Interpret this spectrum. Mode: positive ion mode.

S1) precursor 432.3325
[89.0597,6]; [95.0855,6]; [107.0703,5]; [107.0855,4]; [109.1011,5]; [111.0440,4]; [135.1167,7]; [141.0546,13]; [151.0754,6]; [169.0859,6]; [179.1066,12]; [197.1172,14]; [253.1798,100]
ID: Tentative composition C23H46NO6+. This ion alone may not settle the call. Much of the strong signal is not assigned to this ion. Observed at 658 s.

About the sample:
Source given for the study: environmental samples
MS platform: Q Exactive
Preparation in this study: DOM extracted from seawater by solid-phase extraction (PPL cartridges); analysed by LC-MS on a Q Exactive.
Setting: coral reef
Method: Q Exactive LC-MS
Extract: solid-phase extraction (PPL)
Material: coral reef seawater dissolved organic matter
Study: DOM - Curacao Coral Reef
Repository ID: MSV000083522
